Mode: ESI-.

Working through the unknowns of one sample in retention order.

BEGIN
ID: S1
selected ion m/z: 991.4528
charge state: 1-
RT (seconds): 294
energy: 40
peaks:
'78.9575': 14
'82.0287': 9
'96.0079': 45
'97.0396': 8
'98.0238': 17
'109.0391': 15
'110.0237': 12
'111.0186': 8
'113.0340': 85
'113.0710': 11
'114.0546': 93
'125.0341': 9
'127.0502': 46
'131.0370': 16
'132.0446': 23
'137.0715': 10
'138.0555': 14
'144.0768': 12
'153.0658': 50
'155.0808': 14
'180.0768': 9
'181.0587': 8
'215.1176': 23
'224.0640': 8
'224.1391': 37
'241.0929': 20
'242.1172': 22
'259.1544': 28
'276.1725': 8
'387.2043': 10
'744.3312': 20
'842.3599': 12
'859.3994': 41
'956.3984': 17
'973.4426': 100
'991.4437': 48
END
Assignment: Losses from the precursor: C5H8O4 to 859.3994. By mass alone: 113.0710 C5H9N2O-, 113.0340 C4H5N2O2-, 110.0237 C5H4NO2-, 98.0238 C4H4NO2-, 97.0396 C4H5N2O-.

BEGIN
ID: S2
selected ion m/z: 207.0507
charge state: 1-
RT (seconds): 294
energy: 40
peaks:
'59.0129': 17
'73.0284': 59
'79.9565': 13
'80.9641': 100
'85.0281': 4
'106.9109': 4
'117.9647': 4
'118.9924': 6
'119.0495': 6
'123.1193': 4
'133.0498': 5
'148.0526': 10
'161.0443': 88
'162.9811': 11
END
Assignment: The ion is C7H11O7-. (p = 0.99).
Peaks:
- 161.0443 = C6H9O5- (CH2O2 lost)
- 133.0498 = C5H9O4- (C2H2O3 lost)
- 85.0281 = C4H5O2-
- 73.0284 = C3H5O2-
- 59.0129 = C2H3O2-

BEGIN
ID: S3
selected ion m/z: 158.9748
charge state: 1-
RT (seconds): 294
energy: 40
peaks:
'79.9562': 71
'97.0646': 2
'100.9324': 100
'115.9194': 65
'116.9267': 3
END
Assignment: Likely inorganic or metal-containing ion. (p = 0.80)

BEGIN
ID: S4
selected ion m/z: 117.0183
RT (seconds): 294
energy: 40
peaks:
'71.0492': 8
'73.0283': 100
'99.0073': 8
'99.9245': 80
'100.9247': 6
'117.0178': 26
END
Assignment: [M-H]- of C4H6O4; best candidate, uncertain: Succinic acid, O=C(O)CCC(=O)O. (p = 0.65) The spectrum may be mixed.
Peaks:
- 117.0178 = precursor
- 99.0073 = C4H3O3- (H2O lost)
- 73.0283 = C3H5O2- (CO2 lost)
Ranked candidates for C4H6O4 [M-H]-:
- Succinic acid, O=C(O)CCC(=O)O: 0.65
- something else: 0.35

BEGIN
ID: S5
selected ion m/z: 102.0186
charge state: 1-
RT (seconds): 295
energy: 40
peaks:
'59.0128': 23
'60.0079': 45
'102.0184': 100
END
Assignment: Best ion formula, uncertain: C3H4NO3-. (p = 0.83).
Peaks:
- 102.0184 = precursor
- 60.0079 = CH2NO2- (C2H2O lost)
- 59.0128 = C2H3O2- (HNCO lost)

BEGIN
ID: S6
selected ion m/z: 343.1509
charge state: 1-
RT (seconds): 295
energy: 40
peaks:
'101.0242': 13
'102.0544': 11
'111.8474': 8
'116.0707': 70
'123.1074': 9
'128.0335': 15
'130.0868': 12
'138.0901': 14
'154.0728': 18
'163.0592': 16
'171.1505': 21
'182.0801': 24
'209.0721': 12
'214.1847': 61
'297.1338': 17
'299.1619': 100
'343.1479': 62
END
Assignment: Best ion formula, uncertain: C15H23N2O7-.

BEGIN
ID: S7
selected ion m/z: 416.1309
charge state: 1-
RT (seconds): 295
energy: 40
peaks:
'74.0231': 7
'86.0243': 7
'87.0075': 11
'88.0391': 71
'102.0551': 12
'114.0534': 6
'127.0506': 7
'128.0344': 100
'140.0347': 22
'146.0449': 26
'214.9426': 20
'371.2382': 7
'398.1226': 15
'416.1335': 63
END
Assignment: By mass alone: 128.0344 C5H6NO3-, 102.0551 C4H8NO2-, 88.0391 C3H6NO2-, 87.0075 C3H3O3-, 86.0243 C3H4NO2-, 74.0231 C2H4NO2-.

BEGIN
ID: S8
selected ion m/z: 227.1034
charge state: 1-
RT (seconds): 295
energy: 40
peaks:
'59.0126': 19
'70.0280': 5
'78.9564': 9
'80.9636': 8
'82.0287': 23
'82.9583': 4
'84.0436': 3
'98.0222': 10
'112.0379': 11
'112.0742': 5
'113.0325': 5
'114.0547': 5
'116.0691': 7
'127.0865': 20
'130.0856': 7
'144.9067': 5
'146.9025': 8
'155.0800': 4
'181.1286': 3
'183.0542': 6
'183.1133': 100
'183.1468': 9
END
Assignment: Losses from the precursor: CO2 to 183.1133. Tentative formulas, best first: C10H15N2O4-, score 0.57. If right, neutral C10H16N2O4, [M-H]-. Assuming C10H15N2O4-: fragment formulas: 183.1133 C9H15N2O2-, 130.0856 C6H12NO2-, 127.0865 C6H11N2O-, 114.0547 C5H8NO2-, 82.0287 C4H4NO-, 70.0280 C3H4NO-, 59.0126 C2H3O2-.

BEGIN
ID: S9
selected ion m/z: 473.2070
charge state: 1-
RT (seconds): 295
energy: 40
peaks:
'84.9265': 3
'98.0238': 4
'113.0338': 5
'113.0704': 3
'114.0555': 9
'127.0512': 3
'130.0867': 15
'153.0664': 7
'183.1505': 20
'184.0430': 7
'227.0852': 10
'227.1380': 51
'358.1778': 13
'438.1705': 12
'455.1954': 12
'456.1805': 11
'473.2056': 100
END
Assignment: Probably not a sample metabolite as such: magnesium adduct ion, MgC18H33N4O9-. (p = 0.51)

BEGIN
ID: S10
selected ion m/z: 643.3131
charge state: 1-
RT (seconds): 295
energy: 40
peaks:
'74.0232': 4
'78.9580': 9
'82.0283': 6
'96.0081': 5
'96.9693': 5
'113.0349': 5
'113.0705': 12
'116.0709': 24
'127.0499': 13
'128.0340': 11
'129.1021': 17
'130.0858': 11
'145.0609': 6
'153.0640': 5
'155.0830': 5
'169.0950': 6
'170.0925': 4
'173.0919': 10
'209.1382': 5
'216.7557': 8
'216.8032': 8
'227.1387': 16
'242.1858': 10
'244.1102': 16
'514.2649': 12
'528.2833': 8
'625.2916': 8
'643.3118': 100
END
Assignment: Losses from the precursor: C5H7NO3 to 514.2649. By mass alone: 128.0340 C5H6NO3-, 116.0709 C5H10NO2-, 96.0081 C4H2NO2-, 74.0232 C2H4NO2-. Possible markers: 74.0232 (glycinate).

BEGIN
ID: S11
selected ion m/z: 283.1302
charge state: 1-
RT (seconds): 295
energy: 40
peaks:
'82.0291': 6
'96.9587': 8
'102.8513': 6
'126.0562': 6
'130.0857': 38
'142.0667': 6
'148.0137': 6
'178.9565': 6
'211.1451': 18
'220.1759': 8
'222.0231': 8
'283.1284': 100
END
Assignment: Best ion formula, uncertain: C13H19N2O5-. Another ion of the same compound would help confirm this. (p = 0.77).
Peaks:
- 283.1284 = precursor
- 211.1451 = C11H19N2O2- (C2O3 lost)
- 130.0857 = C6H12NO2-
- 126.0562 = C6H8NO2-
- 82.0291 = C4H4NO-

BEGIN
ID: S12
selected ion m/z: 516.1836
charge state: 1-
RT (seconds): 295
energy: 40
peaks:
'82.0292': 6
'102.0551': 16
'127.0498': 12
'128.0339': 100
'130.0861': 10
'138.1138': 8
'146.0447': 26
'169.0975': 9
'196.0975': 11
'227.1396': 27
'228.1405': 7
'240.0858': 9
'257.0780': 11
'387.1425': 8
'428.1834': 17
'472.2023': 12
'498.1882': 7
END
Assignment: By mass alone: 128.0339 C5H6NO3-, 102.0551 C4H8NO2-, 82.0292 C4H4NO-.

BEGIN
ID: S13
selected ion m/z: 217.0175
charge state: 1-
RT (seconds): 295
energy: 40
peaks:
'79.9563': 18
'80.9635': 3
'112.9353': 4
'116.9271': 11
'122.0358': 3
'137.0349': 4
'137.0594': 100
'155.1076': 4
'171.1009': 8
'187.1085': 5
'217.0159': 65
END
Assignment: Likely formula C8H10O5S ([M-H]-, ion C8H9O5S-). (p = 0.85).
Peaks:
- 217.0159 = precursor
- 137.0594 = C8H9O2- (SO3 lost)
Ranked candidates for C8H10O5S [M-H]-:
- 2-methoxy-4-methylphenol sulfate, COc1cc(C)ccc1OS(=O)(=O)O: 0.26
- something else: 0.74

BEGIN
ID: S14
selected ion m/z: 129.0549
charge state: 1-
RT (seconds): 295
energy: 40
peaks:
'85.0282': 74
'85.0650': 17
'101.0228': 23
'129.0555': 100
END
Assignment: The ion is C6H9O3-. This scan alone may not settle the call. (p = 0.90).
Peaks:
- 129.0555 = precursor
- 101.0228 = C4H5O3- (C2H4 lost)
- 85.0650 = C5H9O- (CO2 lost)
- 85.0282 = C4H5O2- (C2H4O lost)

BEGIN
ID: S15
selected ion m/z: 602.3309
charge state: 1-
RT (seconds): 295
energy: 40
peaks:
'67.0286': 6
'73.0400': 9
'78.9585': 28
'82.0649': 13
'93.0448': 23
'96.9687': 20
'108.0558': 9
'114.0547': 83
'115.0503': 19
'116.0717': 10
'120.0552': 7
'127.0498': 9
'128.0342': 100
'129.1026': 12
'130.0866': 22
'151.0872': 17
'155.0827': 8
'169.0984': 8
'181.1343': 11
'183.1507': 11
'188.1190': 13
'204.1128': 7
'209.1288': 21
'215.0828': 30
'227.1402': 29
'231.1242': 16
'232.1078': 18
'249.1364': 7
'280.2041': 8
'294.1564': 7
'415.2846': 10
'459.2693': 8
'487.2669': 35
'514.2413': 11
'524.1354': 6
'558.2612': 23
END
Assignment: By mass alone: 128.0342 C5H6NO3-, 116.0717 C5H10NO2-, 73.0400 C2H5N2O-, 67.0286 C3H3N2-.

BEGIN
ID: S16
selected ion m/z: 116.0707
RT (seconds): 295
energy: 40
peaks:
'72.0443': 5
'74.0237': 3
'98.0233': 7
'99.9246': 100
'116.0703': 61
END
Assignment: Likely formula C5H11NO2 ([M-H]-, ion C5H10NO2-). The spectrum may be mixed.
